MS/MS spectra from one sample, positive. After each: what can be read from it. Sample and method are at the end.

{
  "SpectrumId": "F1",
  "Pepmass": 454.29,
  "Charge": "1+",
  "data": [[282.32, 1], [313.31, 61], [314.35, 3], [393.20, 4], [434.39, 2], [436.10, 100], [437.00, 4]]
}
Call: Best ion formula, uncertain: C21H45NO7P+. RT = 41.9 min CE 35.

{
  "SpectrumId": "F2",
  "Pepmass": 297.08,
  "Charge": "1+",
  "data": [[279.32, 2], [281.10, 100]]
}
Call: Likely siloxane background ion. This scan alone may not settle the call. RT = 42.1 min CE 35.

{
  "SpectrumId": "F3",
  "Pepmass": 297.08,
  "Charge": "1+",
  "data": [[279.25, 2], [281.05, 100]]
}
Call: Likely siloxane background ion. RT = 42.1 min CE 35.

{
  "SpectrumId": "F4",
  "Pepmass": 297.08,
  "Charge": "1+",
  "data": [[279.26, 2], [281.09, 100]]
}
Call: Likely siloxane background ion. This scan alone may not settle the call. RT = 42.2 min CE 35.

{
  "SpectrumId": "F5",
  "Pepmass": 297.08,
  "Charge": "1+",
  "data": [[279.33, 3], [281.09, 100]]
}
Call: Likely siloxane background ion. This scan alone may not settle the call. RT = 42.2 min CE 35.

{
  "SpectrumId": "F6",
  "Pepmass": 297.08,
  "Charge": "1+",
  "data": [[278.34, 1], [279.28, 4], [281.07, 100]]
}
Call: Likely siloxane background ion. This scan alone may not settle the call. RT = 42.3 min CE 35.

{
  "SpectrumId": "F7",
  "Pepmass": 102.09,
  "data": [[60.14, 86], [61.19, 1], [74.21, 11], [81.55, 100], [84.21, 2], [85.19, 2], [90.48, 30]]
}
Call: The ion is C5H12NO+. This scan alone may not settle the call. RT = 42.4 min CE 35.

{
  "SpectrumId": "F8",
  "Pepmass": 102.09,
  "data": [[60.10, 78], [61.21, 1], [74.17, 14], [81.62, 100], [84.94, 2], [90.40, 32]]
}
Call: The ion is C5H12NO+. This scan alone may not settle the call. RT = 42.5 min CE 35.

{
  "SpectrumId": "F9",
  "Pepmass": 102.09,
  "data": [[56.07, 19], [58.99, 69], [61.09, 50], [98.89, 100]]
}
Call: The ion is C5H12NO+. This scan alone may not settle the call. RT = 42.6 min CE 35.

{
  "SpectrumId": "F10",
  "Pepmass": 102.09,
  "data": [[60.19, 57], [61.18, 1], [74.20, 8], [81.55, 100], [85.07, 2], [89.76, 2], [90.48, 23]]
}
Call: Best ion formula, uncertain: C5H12NO+. RT = 42.8 min CE 35.

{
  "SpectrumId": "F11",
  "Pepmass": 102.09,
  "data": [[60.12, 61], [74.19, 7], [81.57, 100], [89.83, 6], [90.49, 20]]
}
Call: Best ion formula, uncertain: C5H12NO+. This scan alone may not settle the call. RT = 42.9 min CE 35.

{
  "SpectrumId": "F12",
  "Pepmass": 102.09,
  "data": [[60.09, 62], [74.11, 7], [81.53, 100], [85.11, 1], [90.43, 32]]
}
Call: Best ion formula, uncertain: C5H12NO+. This scan alone may not settle the call. RT = 42.9 min CE 35.

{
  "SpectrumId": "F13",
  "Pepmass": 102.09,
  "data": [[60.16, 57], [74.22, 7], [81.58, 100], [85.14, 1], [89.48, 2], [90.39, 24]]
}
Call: Best ion formula, uncertain: C5H12NO+. This scan alone may not settle the call. RT = 43.0 min CE 35.

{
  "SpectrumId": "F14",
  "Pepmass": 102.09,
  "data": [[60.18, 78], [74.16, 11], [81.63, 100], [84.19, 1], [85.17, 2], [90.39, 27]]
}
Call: Best ion formula, uncertain: C5H12NO+. This scan alone may not settle the call. RT = 43.0 min CE 35.

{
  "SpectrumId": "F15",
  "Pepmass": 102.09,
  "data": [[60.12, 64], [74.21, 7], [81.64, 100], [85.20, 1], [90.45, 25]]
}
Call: Best ion formula, uncertain: C5H12NO+. This scan alone may not settle the call. RT = 43.0 min CE 35.

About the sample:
Listed for the study as a whole: Physcomitrium patens, blank sample
Instrument: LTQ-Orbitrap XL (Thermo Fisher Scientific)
Sample: organism: Physcomitrium patens; tissue: gametophore; treatment: control; strain: Gransden
Project: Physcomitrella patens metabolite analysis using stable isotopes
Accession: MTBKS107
